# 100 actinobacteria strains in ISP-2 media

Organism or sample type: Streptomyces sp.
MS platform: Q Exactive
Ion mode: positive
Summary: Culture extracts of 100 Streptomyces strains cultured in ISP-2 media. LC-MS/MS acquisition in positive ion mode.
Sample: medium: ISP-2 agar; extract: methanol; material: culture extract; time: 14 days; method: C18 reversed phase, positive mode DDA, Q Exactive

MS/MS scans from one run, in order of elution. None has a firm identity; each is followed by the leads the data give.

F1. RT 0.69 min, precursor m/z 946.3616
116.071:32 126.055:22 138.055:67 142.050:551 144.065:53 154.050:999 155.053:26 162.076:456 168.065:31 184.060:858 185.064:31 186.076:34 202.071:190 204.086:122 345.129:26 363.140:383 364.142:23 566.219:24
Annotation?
Fragments with one fitting formula: 144.065 C6H10NO3+, 142.050 C6H8NO3+.

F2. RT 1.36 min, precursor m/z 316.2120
130.050:17 142.086:20 148.060:29[C5H10NO4+] 159.065:60[C7H11O4+] 176.092:170[C7H14NO4+] 184.170:19 203.114:46 216.123:635[C10H18NO4+] 217.127:41 247.998:32 271.014:14 276.084:14 288.050:31 316.212:999[C16H30NO5+ precursor]
Annotation?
[M+H]+ of C16H29NO5; best candidate, uncertain: COC(=O)CCC(=O)OCCN1C(C)(C)CC(O)CC1(C)C.
Structure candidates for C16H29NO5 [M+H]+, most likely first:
62% COC(=O)CCC(=O)OCCN1C(C)(C)CC(O)CC1(C)C
6% C=C(CC(=O)OC)OOCCN1C(C)(C)CC(O)CC1(C)C
3% COC(=O)CCC(=O)OCCN1C(C)(C)CCC(O)C1(C)C
29% something else

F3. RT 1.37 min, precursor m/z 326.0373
136.075:18 182.081:18 232.029:44[C9H6N5OS+ (loss of C2H6O2S)] 233.036:173[C9H7N5OS+•] 234.045:26 246.044:41[C10H8N5OS+ (loss of CH4O2S)] 260.023:149[C10H6N5O2S+ (loss of CH6OS)] 261.031:224[C10H7N5O2S+•] 279.024:49 280.032:51[C10H10N5OS2+ (loss of CH2O2)] 295.019:63 308.027:815[C11H10N5O2S2+ (loss of H2O)] 309.031:67 326.037:999[C11H12N5O3S2+ precursor]
Annotation?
Likely Urothion, CSc1c(C(O)CO)sc2nc3nc(N)[nH]c(=O)c3nc12 (C11H11N5O3S2, [M+H]+). Class: Pteridines and derivatives.
Structure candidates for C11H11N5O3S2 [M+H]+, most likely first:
77% Urothion, CSc1c(C(O)CO)sc2nc3nc(N)[nH]c(=O)c3nc12
23% something else

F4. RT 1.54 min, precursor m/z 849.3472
203.102:147[C8H15N2O4+] 213.087:99[C9H13N2O4+] 225.123:116[C11H17N2O3+] 231.098:316[C9H15N2O5+] 242.150:410[C11H20N3O3+] 243.134:91[C11H19N2O4+] 244.093:414 245.077:999[C9H13N2O6+] 262.103:386 328.114:126 346.125:487 353.182:100 358.161:549 375.187:222 412.134:106 441.197:133 447.171:152 457.155:254 475.167:561 560.256:235 570.240:197 588.250:177
What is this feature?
Ion formula probably C33H53N8O18+.

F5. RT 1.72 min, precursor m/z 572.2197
113.071:63[C5H9N2O+] 131.081:38 137.023:29 159.076:40[C6H11N2O3+] 177.087:185[C6H13N2O4+] 192.065:47[C10H10NO3+] 210.076:26 220.060:240[C11H10NO4+] 238.071:75[C11H12NO5+] 260.124:48[C10H18N3O5+] 350.134:30 368.145:56[C16H22N3O7+] 396.140:999[C17H22N3O8+] 397.143:118
Which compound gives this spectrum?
Tentatively Rhodochelin, CC(OC(=O)C(N)CCCN(O)C=O)C(NC(=O)c1cccc(O)c1O)C(=O)NC(CCCN(O)C=O)C(=O)O or a related isomer (C23H33N5O12, [M+H]+).
Structure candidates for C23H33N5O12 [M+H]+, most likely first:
40% Rhodochelin, CC(OC(=O)C(N)CCCN(O)C=O)C(NC(=O)c1cccc(O)c1O)C(=O)NC(CCCN(O)C=O)C(=O)O
60% something else

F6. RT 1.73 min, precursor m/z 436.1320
129.102:37 153.063:29 181.058:22 199.069:165[C6H12N2NaO4+] 256.090:53[C8H15N3NaO5+] 278.063:66 282.106:25 300.116:999[C10H19N3NaO6+] 301.120:68 432.245:22 436.132:549[C17H23N3NaO9+ precursor]
Best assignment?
Tentatively CC(O)C(NC(=O)c1cccc(O)c1O)C(=O)NC(CCCN(O)C=O)C(=O)O or a related isomer (C17H23N3O9, [M+Na]+). Class: Carboxylic acids and derivatives.
Structure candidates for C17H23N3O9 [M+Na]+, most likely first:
53% CC(O)C(NC(=O)c1cccc(O)c1O)C(=O)NC(CCCN(O)C=O)C(=O)O
47% something else

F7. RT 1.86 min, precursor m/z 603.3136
129.102:27 130.050:28 136.076:84[C8H10NO+] 147.076:119[C5H11N2O3+] 169.133:74[C9H17N2O+] 197.128:124[C10H17N2O2+] 227.103:44[C10H15N2O4+] 233.128:40[C13H17N2O2+] 244.129:999[C10H18N3O4+] 245.133:58 261.123:57[C14H17N2O3+] 360.192:47[C19H26N3O4+] 407.192:115[C19H27N4O6+] 504.245:48[C24H34N5O7+ (loss of C5H9NO)] 603.314:132[C29H43N6O8+ precursor]
Identity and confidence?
Likely CC(C)C(N)C(=O)N1CCCC1C(=O)NC(Cc1ccc(O)cc1)C(=O)N1CCCC1C(=O)NC(CCC(N)=O)C(=O)O or a close isomer (C29H42N6O8, [M+H]+).
Structure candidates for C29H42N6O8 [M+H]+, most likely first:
77% CC(C)C(N)C(=O)N1CCCC1C(=O)NC(Cc1ccc(O)cc1)C(=O)N1CCCC1C(=O)NC(CCC(N)=O)C(=O)O
23% something else

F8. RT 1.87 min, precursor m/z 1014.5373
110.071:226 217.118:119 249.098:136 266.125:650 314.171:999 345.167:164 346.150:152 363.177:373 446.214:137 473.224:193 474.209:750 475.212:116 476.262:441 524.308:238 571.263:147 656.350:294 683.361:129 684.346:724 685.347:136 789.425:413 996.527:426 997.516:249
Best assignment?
Neutral losses: H2O to 996.527. Fragments with one fitting formula: 110.071 C5H8N3+.

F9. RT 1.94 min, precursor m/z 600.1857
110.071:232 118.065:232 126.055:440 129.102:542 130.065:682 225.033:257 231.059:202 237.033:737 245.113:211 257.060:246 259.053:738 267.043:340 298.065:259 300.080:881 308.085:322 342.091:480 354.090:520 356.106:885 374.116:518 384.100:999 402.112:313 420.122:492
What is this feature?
Formula candidates: C25H34N3O12S+ (100% of fragment height). Neutral losses: C6H12O6 to 420.122. Fragments with one fitting formula: 130.065 C9H8N+, 118.065 C8H8N+.

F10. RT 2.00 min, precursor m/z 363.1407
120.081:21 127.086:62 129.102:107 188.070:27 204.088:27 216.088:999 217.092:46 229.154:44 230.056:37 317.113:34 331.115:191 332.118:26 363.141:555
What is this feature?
Neutral losses: CH4O to 331.115.

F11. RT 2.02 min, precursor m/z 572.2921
102.055:23 110.071:26 118.086:128[C5H12NO2+] 129.102:58[C6H13N2O+] 169.133:27 181.097:22 183.112:20 201.123:50[C9H17N2O3+] 209.092:58[C10H13N2O3+] 215.139:999[C10H19N2O3+] 216.143:51 227.102:31 229.118:180[C10H17N2O4+] 245.077:42[C9H13N2O6+] 326.171:41[C15H24N3O5+] 340.149:21 342.129:27 358.160:26 396.139:21
What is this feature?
C25H42N5O10+; most likely C25H41N5O10 as [M+H]+. No structure assigned.

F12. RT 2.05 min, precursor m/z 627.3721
129.102:76[C6H13N2O+] 169.133:224[C9H17N2O+] 183.149:258[C10H19N2O+] 197.128:387[C10H17N2O2+] 199.108:159[C9H15N2O3+] 211.144:296[C11H19N2O2+] 215.139:87[C10H19N2O3+] 217.118:999[C9H17N2O4+] 268.166:75[C13H22N3O3+] 292.202:192[C16H26N3O2+] 294.181:394[C15H24N3O3+] 298.176:74[C14H24N3O4+] 310.212:190[C16H28N3O3+] 312.192:649[C15H26N3O4+] 318.166:542[C13H24N3O6+] 367.234:139 383.265:217 393.249:425 411.260:992 412.263:150 528.303:145[C24H42N5O8+ (loss of C5H9NO)] 627.373:322[C29H51N6O9+ precursor]
Identity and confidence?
Tentatively CCC(C)C(NC(=O)C1CCCN1C(=O)C(N)C(C)C)C(=O)NC(C(=O)N1CCCC1C(=O)NC(C(=O)O)C(C)O)C(C)O or a related isomer (C29H50N6O9, [M+H]+).
Structure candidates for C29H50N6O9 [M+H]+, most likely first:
38% CCC(C)C(NC(=O)C1CCCN1C(=O)C(N)C(C)C)C(=O)NC(C(=O)N1CCCC1C(=O)NC(C(=O)O)C(C)O)C(C)O
4% CC(C)CC(NC(=O)C1CCCN1C(=O)C(N)C(C)C)C(=O)NC(C(=O)N1CCCC1C(=O)NC(C(=O)O)C(C)O)C(C)O (in silico)
58% something else

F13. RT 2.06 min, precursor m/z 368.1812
110.071:17[C5H8N3+] 116.070:9[C5H10NO2+] 120.081:16[C8H10N+] 129.102:30[C6H13N2O+] 130.086:8[C6H12NO2+] 136.075:8[C8H10NO+] 140.070:7 147.112:11[C6H15N2O2+] 156.077:7 159.091:8[C10H11N2+] 166.086:12[C9H12NO2+] 175.118:6 193.134:38[C11H17N2O+] 221.128:187[C12H17N2O2+] 222.131:10 233.128:7 239.139:33[C12H19N2O3+] 255.095:8 263.138:6 283.177:6 322.176:6 368.181:999[C17H26N3O6+ precursor]
Which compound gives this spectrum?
Ion formula probably C17H26N3O6+.

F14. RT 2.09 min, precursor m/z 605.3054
110.071:23[C5H8N3+] 112.087:22[C5H10N3+] 115.086:51[C5H11N2O+] 120.081:105[C8H10N+] 129.102:90[C6H13N2O+] 136.076:24[C8H10NO+] 173.092:181[C7H13N2O3+] 197.128:26[C10H17N2O2+] 229.155:77[C11H21N2O3+] 245.114:57 247.111:29 259.107:39[C14H15N2O3+] 262.155:25[C14H20N3O2+] 287.150:134 293.113:21 312.167:29 323.124:25 405.224:39 433.219:225[C20H29N6O5+] 434.220:21 587.292:38[C27H39N8O7+ (loss of H2O)] 605.304:999[C27H41N8O8+ precursor]
What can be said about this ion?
C27H41N8O8+; most likely C27H40N8O8 as [M+H]+. No structure assigned.

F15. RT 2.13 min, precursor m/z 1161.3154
148.060:62[C5H10NO4+] 230.056:70 259.092:127 261.094:45 277.103:89 289.859:46 346.103:999 347.108:56 364.114:237 373.129:44 401.657:44 408.059:102 410.258:43 426.069:789 444.079:114 468.924:43 480.080:70 498.091:174 536.860:42 627.131:68 702.368:45 1108.183:50
Annotation?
C44H58N8O27P+; most likely C44H57N8O27P as [M+H]+. No structure assigned. Class: Carboxylic acids and derivatives.
Structure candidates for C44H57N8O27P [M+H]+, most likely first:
51% CC(OP(=O)(O)OCC(O)C(O)C(O)Cn1c2cc(=O)ccc-2cc2c(=O)[nH]c(O)nc21)C(=O)NC(CCC(=O)NC(CCC(=O)NC(CCC(=O)NC(CCC(=O)NC(CCC(=O)O)C(=O)O)C(=O)O)C(=O)O)C(=O)O)C(=O)O
49% something else

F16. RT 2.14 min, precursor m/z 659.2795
126.055:999[C6H8NO2+] 129.102:112[C6H13N2O+] 147.076:175[C5H11N2O3+] 159.092:396[C10H11N2+] 162.076:203[C6H12NO4+] 174.055:559[C10H8NO2+] 184.108:121[C8H14N3O2+] 185.092:93[C8H13N2O3+] 195.076:89[C9H11N2O3+] 262.104:92 273.108:168[C11H17N2O6+] 284.139:175[C16H18N3O2+] 294.123:97[C17H16N3O2+] 307.096:486 381.155:176 398.182:295 399.165:181 417.138:456 437.146:89 475.255:291 513.209:93 545.235:145[C25H33N6O8+]
Annotation?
Tentatively NC(=O)CCC(NC(=O)C(CC(=O)O)NC(=O)C(Cc1c[nH]c2ccccc12)NC(=O)C1CCCN1C(=O)C(N)CC(N)=O)C(=O)O or a related isomer (C29H38N8O10, [M+H]+). Class: Polypeptides. A better scan would help confirm this.
Structure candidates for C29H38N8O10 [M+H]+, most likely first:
59% NC(=O)CCC(NC(=O)C(CC(=O)O)NC(=O)C(Cc1c[nH]c2ccccc12)NC(=O)C1CCCN1C(=O)C(N)CC(N)=O)C(=O)O
41% something else

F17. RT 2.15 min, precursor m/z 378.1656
120.081:282[C8H10N+] 125.071:50[C6H9N2O+] 147.092:26 166.086:165[C9H12NO2+] 167.081:107[C8H11N2O2+] 175.086:39 185.092:999[C8H13N2O3+] 186.095:49 195.076:21 196.060:95[C9H10NO4+] 213.087:343[C9H13N2O4+] 263.139:580[C14H19N2O3+] 264.143:50 291.134:37 301.118:215[C16H17N2O4+ (loss of C2H7NO2)] 335.123:44[C16H19N2O6+ (loss of C2H5N)] 343.129:199[C18H19N2O5+ (loss of H2O + NH3)] 344.132:22 360.155:41[C18H22N3O5+ (loss of H2O)] 378.166:77[C18H24N3O6+ precursor]
Which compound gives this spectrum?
Tentatively Asp-Pro-Phe, NC(CC(=O)O)C(=O)N1CCCC1C(=O)NC(Cc1ccccc1)C(=O)O or a related isomer (C18H23N3O6, [M+H]+).
Structure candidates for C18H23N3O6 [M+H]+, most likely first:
53% Asp-Pro-Phe, NC(CC(=O)O)C(=O)N1CCCC1C(=O)NC(Cc1ccccc1)C(=O)O
47% something else

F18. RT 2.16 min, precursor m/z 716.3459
147.076:122[C5H11N2O3+] 199.107:117[C9H15N2O3+] 213.087:53[C9H13N2O4+] 225.123:47[C11H17N2O3+] 227.102:469[C10H15N2O4+] 230.113:166[C9H16N3O4+] 231.097:72[C9H15N2O5+] 248.124:876[C9H18N3O5+] 249.128:45 284.124:46 300.155:43 310.139:70 328.150:580 329.153:45 341.145:51 359.156:50 438.198:39 456.208:380 457.216:41 474.219:999 475.222:124 587.303:39
Which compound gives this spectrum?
Ion formula probably C30H50N7O13+.

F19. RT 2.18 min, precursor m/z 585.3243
101.071:585[C4H9N2O+] 118.086:257[C5H12NO2+] 148.060:113[C5H10NO4+] 169.133:91[C9H17N2O+] 183.149:258[C10H19N2O+] 197.128:129[C10H17N2O2+] 211.144:219[C11H19N2O2+] 226.118:999[C10H16N3O3+] 241.082:93[C10H13N2O5+] 258.108:114[C10H16N3O5+] 321.192:94 325.187:133 339.203:266 355.161:369[C15H23N4O6+] 357.177:285[C15H25N4O6+] 371.192:88[C16H27N4O6+] 455.213:108[C20H31N4O8+] 468.245:288[C21H34N5O7+] 472.240:642[C20H34N5O8+] 473.243:115 486.256:353[C21H36N5O8+ (loss of C5H9NO)] 585.325:500[C26H45N6O9+ precursor]
What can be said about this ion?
Tentatively CC(C)CC(NC(=O)C(CCC(N)=O)NC(=O)C1CCCN1C(=O)C(N)C(C)C)C(=O)NC(CCC(=O)O)C(=O)O or a related isomer (C26H44N6O9, [M+H]+). Class: Polypeptides.
Structure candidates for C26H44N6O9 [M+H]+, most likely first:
21% CC(C)CC(NC(=O)C(CCC(N)=O)NC(=O)C1CCCN1C(=O)C(N)C(C)C)C(=O)NC(CCC(=O)O)C(=O)O
4% CCC(C)C(NC(=O)C(CCC(N)=O)NC(=O)C1CCCN1C(=O)C(N)C(C)C)C(=O)NC(CCC(=O)O)C(=O)O (in silico)
75% something else

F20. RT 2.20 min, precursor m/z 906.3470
110.071:999[C5H8N3+] 221.103:78 227.066:88[C9H11N2O5+] 239.114:336 245.077:121[C9H13N2O6+] 267.108:172 267.133:78[C13H19N2O4+] 374.120:160 386.182:473 404.193:257 515.224:82 612.226:115 640.221:522 641.224:82 695.263:88 697.239:114 713.273:77 723.257:86 741.268:316 888.335:414[C38H50N9O16+ (loss of H2O)] 889.340:102 906.346:346[C38H52N9O17+ precursor]
Annotation?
C38H52N9O17+; most likely C38H51N9O17 as [M+H]+. No structure assigned.

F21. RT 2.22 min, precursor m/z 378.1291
116.070:55[C5H10NO2+] 120.081:323[C8H10N+] 129.102:59[C6H13N2O+] 136.076:84[C8H10NO+] 147.092:213[C9H11N2+] 159.092:100[C10H11N2+] 166.086:187[C9H12NO2+] 167.081:107[C8H11N2O2+] 173.107:101[C11H13N2+] 175.086:251[C10H11N2O+] 185.092:999[C8H13N2O3+] 189.102:82[C11H13N2O+] 196.060:89[C9H10NO4+] 213.087:335[C9H13N2O4+] 217.097:87[C12H13N2O2+] 219.076:78[C11H11N2O3+] 247.144:81[C14H19N2O2+] 263.139:603[C14H19N2O3+] 291.134:224[C15H19N2O4+ (loss of C2HNO3)] 301.118:237[C16H17N2O4+ (loss of CH3NO3)] 335.124:275[C16H19N2O6+ (loss of HNCO)] 343.129:193
Annotation?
Ion formula probably C17H20N3O7+. This ion alone may not settle the call.

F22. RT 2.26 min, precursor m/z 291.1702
120.081:192[C8H10N+] 121.084:12 132.011:117 132.102:50[C6H14NO2+] 144.081:22[C10H10N+] 154.086:8 169.086:23[C9H13O3+] 199.090:13 200.107:12 229.133:10 245.095:84 245.128:356[C14H17N2O2+ (loss of C2H6O)] 246.131:28 248.128:9 273.123:87 273.160:9 274.128:11 291.170:999[C16H23N2O3+ precursor]
Best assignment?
C16H23N2O3+; most likely C16H22N2O3 as [M+H]+. No structure assigned.
